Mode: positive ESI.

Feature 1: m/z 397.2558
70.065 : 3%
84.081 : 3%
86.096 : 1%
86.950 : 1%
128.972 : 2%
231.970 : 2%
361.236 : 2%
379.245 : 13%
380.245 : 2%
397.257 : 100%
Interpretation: Precursor loses H2O to 379.245, 2 H2O to 361.236. By mass alone: 86.096 C5H12N+, 84.081 C5H10N+, 70.065 C4H8N+. Often a marker: 84.081 (lysine or pipecolate immonium), 70.065 (proline immonium); isomers are possible. RT 3.4 min.

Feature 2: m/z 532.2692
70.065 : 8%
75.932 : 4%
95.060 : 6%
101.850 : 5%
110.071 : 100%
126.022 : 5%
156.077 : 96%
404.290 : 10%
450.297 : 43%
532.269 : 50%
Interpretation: By mass alone: 156.077 C6H10N3O2+, 110.071 C5H8N3+, 95.060 C5H7N2+, 70.065 C4H8N+. Often a marker: 110.071 (histidine immonium); isomers are possible. Ranked ion formulas (unconfirmed): C24H42N3O8S+, score 0.09. RT 3.4 min.

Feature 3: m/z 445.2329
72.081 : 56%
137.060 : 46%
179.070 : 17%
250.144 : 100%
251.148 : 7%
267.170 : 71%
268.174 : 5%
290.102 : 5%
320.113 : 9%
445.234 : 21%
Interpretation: [M+H]+ of C24H32N2O6; best candidate, uncertain: JBIR-94, COc1cc(CCC(=O)NCCCCNC(=O)CCc2ccc(O)c(OC)c2)ccc1O. Likely class: Phenols. Confidence 0.69. RT 3.4 min.
Ranked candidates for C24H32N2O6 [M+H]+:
  69% JBIR-94, COc1cc(CCC(=O)NCCCCNC(=O)CCc2ccc(O)c(OC)c2)ccc1O
  31% something else
Annotated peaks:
  72.081: C4H10N+
  137.060: C8H9O2+
  179.070: C10H11O3+
  250.144: C14H20NO3+
  267.170: C14H23N2O3+
  290.102: C15H16NO5+
  320.113: C16H18NO6+
  445.234: precursor

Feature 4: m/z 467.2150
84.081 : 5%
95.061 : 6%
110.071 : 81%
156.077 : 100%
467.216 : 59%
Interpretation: The ion is C24H32N2NaO6+. This ion alone may not settle the call. RT 3.4 min.

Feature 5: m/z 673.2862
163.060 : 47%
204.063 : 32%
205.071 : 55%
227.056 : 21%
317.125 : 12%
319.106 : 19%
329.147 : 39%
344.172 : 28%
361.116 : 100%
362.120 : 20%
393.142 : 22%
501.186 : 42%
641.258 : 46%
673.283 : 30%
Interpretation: Tentative composition C34H42N4NaO9+. A better scan would help confirm this. Confidence 0.72. RT 3.4 min.
Annotated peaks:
  204.063: C9H11NNaO3+
  319.106: C17H16N2NaO3+
  329.147: C16H22N2NaO4+
  344.172: C20H23N3NaO+
  393.142: C20H22N2NaO5+
  641.258: C33H38N4NaO8+ (loss of CH4O)
  673.283: precursor

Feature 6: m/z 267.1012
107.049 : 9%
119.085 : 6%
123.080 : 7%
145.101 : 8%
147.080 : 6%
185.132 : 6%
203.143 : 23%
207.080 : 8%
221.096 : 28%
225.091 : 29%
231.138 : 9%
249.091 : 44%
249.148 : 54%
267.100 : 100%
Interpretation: The ion is C17H15O3+. Confidence 0.99. RT 3.4 min.
Annotated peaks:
  107.049: C7H7O+
  119.085: C9H11+
  147.080: C10H11O+
  207.080: C15H11O+ (loss of C2H4O2)
  221.096: C16H13O+ (loss of CH2O2)
  225.091: C15H13O2+ (loss of C2H2O)
  249.091: C17H13O2+ (loss of H2O)
  267.100: precursor

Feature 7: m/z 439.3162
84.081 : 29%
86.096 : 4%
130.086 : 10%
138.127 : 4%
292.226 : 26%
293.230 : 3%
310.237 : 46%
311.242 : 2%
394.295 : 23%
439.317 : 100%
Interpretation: Tentative composition C24H43N2O5+. A better scan would help confirm this. Confidence 0.73. RT 3.4 min.
Annotated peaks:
  84.081: C5H10N+
  86.096: C5H12N+
  130.086: C6H12NO2+
  138.127: C9H16N+
  292.226: C18H30NO2+
  310.237: C18H32NO3+
  394.295: C23H40NO4+ (loss of CH3NO)
  439.317: precursor

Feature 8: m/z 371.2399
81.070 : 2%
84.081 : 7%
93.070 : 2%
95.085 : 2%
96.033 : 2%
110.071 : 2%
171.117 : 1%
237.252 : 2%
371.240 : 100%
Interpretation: By mass alone: 171.117 C13H15+, 110.071 C5H8N3+, 95.085 C7H11+, 93.070 C7H9+, 84.081 C5H10N+, 81.070 C6H9+. Often a marker: 110.071 (histidine immonium), 84.081 (lysine or pipecolate immonium); isomers are possible. Ranked ion formulas (unconfirmed): C16H31N6O4+, score 0.11. RT 3.4 min.

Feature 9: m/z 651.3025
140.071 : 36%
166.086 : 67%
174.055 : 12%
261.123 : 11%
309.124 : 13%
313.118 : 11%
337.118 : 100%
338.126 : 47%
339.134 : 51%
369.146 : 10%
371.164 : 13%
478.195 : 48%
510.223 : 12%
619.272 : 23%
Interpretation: Ion C34H43N4O9+, likely [M+H]+ of C34H42N4O9; structure open. Confidence 0.86. RT 3.4 min.
Annotated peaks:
  140.071: C7H10NO2+
  166.086: C9H12NO2+
  174.055: C10H8NO2+
  261.123: C14H17N2O3+
  309.124: C18H17N2O3+
  313.118: C17H17N2O4+
  337.118: C19H17N2O4+
  338.126: C19H18N2O4+•
  339.134: C19H19N2O4+
  369.146: C20H21N2O5+
  371.164: C25H23O3+
  510.223: C27H32N3O7+

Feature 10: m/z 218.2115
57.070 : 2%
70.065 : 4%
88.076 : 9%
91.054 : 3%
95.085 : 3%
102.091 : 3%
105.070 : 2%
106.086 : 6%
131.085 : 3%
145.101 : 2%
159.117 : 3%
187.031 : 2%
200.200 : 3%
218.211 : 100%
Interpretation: The ion is C12H28NO2+. Confidence 0.98. RT 3.4 min.
Ranked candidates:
  30% Dodecanoic acid, CCCCCCCCCCCC(=O)O as [M+NH4]+
  21% 2-[2-hydroxyethyl(octyl)amino]ethanol, CCCCCCCCN(CCO)CCO as [M+H]+
  49% something else
Annotated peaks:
  57.070: C4H9+
  70.065: C4H8N+
  88.076: C4H10NO+
  95.085: C7H11+
  102.091: C5H12NO+
  106.086: C4H12NO2+
  200.200: C12H26NO+ (loss of H2O)
  218.211: precursor

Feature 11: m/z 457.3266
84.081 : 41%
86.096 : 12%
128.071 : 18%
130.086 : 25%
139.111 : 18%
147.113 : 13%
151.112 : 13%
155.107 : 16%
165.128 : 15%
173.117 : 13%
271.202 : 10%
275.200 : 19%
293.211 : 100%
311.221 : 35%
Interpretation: Tentative composition C24H45N2O6+. A better scan would help confirm this. Confidence 0.84. RT 3.4 min.
Annotated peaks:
  84.081: C5H10N+
  86.096: C5H12N+
  128.071: C6H10NO2+
  130.086: C6H12NO2+
  139.111: C9H15O+
  147.113: C6H15N2O2+
  151.112: C10H15O+
  155.107: C9H15O2+
  165.128: C11H17O+
  173.117: C9H17O3+
  271.202: C14H27N2O3+
  293.211: C18H29O3+
  311.221: C18H31O4+

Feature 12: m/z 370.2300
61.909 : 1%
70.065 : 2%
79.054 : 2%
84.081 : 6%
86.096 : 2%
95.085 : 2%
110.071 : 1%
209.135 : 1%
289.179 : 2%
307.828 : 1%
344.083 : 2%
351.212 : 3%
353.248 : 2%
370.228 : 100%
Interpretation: By mass alone: 110.071 C5H8N3+, 95.085 C7H11+, 86.096 C5H12N+, 84.081 C5H10N+, 79.054 C6H7+, 70.065 C4H8N+. Often a marker: 110.071 (histidine immonium), 86.096 (leucine or isoleucine immonium), 84.081 (lysine or pipecolate immonium); isomers are possible. RT 3.4 min.

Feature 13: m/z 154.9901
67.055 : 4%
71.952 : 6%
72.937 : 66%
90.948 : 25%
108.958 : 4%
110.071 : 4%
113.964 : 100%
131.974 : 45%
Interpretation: Reads as inorganic or metal-containing ion. Confidence 0.80. RT 3.4 min.

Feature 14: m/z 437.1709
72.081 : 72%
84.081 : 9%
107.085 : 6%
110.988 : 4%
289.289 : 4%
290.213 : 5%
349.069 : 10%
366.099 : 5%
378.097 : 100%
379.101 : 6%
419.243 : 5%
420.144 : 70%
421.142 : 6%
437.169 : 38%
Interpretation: Tentative composition C24H25N2O6+. Confidence 0.82. RT 3.5 min.
Annotated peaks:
  72.081: C4H10N+
  84.081: C5H10N+
  107.085: C8H11+
  349.069: C20H13O6+ (loss of C4H12N2)
  378.097: C21H16NO6+ (loss of C3H9N)
  420.144: C24H22NO6+ (loss of NH3)
  437.169: precursor

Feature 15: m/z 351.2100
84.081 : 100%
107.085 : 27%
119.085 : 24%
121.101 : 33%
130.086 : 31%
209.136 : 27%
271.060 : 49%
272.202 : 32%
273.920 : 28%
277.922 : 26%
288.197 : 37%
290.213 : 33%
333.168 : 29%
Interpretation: By mass alone: 130.086 C6H12NO2+, 121.101 C9H13+, 119.085 C9H11+, 107.085 C8H11+, 84.081 C5H10N+. Often a marker: 84.081 (lysine or pipecolate immonium); isomers are possible. RT 3.5 min.

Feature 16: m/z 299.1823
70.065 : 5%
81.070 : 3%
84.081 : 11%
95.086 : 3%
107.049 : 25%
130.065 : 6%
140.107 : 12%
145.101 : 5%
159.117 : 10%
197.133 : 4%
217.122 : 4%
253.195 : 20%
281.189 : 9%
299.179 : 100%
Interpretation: By mass alone: 159.117 C12H15+, 145.101 C11H13+, 140.107 C8H14NO+, 130.065 C9H8N+, 95.086 C7H11+, 84.081 C5H10N+, 81.070 C6H9+, 70.065 C4H8N+. Often a marker: 130.065 (indole methylene), 84.081 (lysine or pipecolate immonium), 70.065 (proline immonium); isomers are possible. RT 3.5 min.

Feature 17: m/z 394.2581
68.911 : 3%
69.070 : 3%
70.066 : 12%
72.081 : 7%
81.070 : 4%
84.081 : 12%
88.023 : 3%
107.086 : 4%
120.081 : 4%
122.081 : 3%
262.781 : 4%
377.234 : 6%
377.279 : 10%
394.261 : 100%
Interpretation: By mass alone: 122.081 C4H12NO3+, 120.081 C8H10N+, 107.086 C8H11+, 84.081 C5H10N+, 81.070 C6H9+, 72.081 C4H10N+, 70.066 C4H8N+, 69.070 C5H9+. Often a marker: 120.081 (phenylalanine immonium), 84.081 (lysine or pipecolate immonium), 70.066 (proline immonium); isomers are possible. RT 3.5 min.

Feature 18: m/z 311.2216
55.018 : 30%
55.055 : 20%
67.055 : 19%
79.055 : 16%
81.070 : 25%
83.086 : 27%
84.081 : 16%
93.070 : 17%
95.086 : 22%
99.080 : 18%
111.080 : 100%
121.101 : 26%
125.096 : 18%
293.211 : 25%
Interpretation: Precursor loses H2O to 293.211. By mass alone: 125.096 C8H13O+, 121.101 C9H13+, 111.080 C7H11O+, 99.080 C6H11O+, 95.086 C7H11+, 93.070 C7H9+, 84.081 C5H10N+, 83.086 C6H11+, 81.070 C6H9+, 79.055 C6H7+, 67.055 C5H7+, 55.055 C4H7+, 55.018 C3H3O+. Often a marker: 84.081 (lysine or pipecolate immonium); isomers are possible. RT 3.5 min.

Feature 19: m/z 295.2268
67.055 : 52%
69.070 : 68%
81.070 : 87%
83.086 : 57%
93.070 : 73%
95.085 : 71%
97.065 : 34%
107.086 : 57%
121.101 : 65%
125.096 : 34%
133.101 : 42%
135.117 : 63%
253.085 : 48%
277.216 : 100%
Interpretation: Precursor loses H2O to 277.216. By mass alone: 135.117 C10H15+, 133.101 C10H13+, 125.096 C8H13O+, 121.101 C9H13+, 107.086 C8H11+, 97.065 C6H9O+, 95.085 C7H11+, 93.070 C7H9+, 83.086 C6H11+, 81.070 C6H9+, 69.070 C5H9+, 67.055 C5H7+. RT 3.5 min.

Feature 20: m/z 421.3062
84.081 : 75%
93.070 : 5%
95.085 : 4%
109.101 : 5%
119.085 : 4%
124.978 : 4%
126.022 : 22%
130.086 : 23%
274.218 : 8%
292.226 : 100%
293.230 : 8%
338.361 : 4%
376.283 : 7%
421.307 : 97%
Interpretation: Tentative composition C24H41N2O4+. Confidence 0.73. RT 3.5 min.
Annotated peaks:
  84.081: C5H10N+
  93.070: C7H9+
  95.085: C7H11+
  109.101: C8H13+
  119.085: C9H11+
  130.086: C6H12NO2+
  292.226: C18H30NO2+
  376.283: C23H38NO3+ (loss of CH3NO)
  421.307: precursor

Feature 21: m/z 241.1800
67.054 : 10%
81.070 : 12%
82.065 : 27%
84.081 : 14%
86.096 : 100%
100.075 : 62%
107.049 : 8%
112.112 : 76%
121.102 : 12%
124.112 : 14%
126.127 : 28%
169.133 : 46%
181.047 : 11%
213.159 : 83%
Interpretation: By mass alone: 121.102 C9H13+, 81.070 C6H9+, 67.054 C5H7+. RT 3.5 min.

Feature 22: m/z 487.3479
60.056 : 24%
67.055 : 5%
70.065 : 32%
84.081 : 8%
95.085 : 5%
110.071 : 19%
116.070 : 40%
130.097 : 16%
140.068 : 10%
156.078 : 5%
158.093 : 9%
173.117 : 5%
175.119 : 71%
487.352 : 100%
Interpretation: By mass alone: 158.093 C6H12N3O2+, 130.097 C5H12N3O+, 116.070 C5H10NO2+, 110.071 C5H8N3+, 95.085 C7H11+, 84.081 C5H10N+, 70.065 C4H8N+, 67.055 C5H7+. Often a marker: 110.071 (histidine immonium), 70.065 (proline immonium); isomers are possible. Ranked ion formulas (unconfirmed): C24H47N4O6+, score 0.12. RT 3.5 min.

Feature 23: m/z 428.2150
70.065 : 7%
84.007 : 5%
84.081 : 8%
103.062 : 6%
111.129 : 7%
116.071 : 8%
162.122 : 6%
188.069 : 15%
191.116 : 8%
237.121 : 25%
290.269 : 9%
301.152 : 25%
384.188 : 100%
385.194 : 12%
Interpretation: Ion C21H31N3NaO5+, likely [M+Na]+ of C21H31N3O5; structure open. This ion alone may not settle the call. Confidence 0.90. RT 3.5 min.
Annotated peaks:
  70.065: C4H8N+
  84.081: C5H10N+
  116.071: C5H10NO2+
  188.069: C9H11NNaO2+
  191.116: C9H16N2NaO+
  237.121: C10H18N2NaO3+
  301.152: C15H22N2NaO3+
  384.188: C19H27N3NaO4+ (loss of C2H4O)

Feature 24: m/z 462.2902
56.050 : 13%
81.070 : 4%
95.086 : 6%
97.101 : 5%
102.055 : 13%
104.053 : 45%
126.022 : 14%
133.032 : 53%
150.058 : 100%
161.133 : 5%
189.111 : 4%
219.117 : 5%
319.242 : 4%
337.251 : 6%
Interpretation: Tentative composition C23H44NO6S+. Confidence 0.72. RT 3.5 min.
Annotated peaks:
  56.050: C3H6N+
  81.070: C6H9+
  95.086: C7H11+
  97.101: C7H13+
  102.055: C4H8NO2+
  104.053: C4H10NS+
  126.022: C2H8NO3S+
  133.032: C5H9O2S+
  150.058: C5H12NO2S+
  161.133: C12H17+
  189.111: C9H17O4+
  219.117: C17H15+

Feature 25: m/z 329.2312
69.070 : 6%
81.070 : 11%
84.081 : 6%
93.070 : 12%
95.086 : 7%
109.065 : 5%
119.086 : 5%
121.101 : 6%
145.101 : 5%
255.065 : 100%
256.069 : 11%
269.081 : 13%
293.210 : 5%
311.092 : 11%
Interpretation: Tentative composition C18H33O5+. This ion alone may not settle the call. Some main peaks are unassigned, so the spectrum may be mixed. RT 3.6 min.

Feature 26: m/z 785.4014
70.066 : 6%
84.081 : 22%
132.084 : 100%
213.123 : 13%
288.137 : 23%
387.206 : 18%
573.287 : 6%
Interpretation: Ion C38H57N8O8S+, likely [M+H]+ of C38H56N8O8S; structure open. Confidence 0.78. RT 3.6 min.
Ranked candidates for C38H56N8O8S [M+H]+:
  10% CSCCC(C(=O)NC(CCC(N)=O)C(=O)NC(C(=O)NC(Cc1c[nH]c2ccccc12)C(=O)N1CCCC1C(=O)N1CCCC1C(=O)O)C(C)C)N(C)C (in silico)
  90% something else
Annotated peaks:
  70.066: C4H8N+
  84.081: C5H10N+
  132.084: C6H14NS+
  213.123: C10H17N2O3+

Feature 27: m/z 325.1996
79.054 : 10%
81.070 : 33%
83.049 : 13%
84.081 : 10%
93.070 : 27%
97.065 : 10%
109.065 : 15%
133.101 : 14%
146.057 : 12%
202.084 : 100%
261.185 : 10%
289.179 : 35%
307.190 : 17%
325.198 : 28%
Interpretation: Precursor loses H2O to 307.190, 2 H2O to 289.179. By mass alone: 133.101 C10H13+, 109.065 C7H9O+, 97.065 C6H9O+, 93.070 C7H9+, 84.081 C5H10N+, 83.049 C5H7O+, 81.070 C6H9+, 79.054 C6H7+. RT 3.6 min.

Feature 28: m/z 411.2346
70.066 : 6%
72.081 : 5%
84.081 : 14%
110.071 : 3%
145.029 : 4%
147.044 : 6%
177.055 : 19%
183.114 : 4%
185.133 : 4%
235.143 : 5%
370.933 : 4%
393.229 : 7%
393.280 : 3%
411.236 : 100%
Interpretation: By mass alone: 110.071 C5H8N3+, 84.081 C5H10N+, 72.081 C4H10N+, 70.066 C4H8N+. Often a marker: 110.071 (histidine immonium), 84.081 (lysine or pipecolate immonium), 70.066 (proline immonium); isomers are possible. RT 3.6 min.

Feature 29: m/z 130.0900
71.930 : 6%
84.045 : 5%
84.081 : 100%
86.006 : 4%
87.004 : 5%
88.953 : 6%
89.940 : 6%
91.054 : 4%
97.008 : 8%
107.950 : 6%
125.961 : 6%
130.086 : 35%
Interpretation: Unassigned. RT 3.6 min.

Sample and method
Species: Mus musculus
MS platform: Q Exactive
Preparation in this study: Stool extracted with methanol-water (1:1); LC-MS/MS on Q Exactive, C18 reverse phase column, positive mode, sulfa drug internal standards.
This injection: time: necropsy; strain: C57BL/6N; extract: methanol-water (1:1); sleep: sleep deprivation; treatment: BBS (control); latitude and longitude as deposited: 42.06 N, 87.67 W; material: stool; method: C18 reverse phase, positive mode, Q Exactive
Dataset: ONR Primary - Stool
Accession: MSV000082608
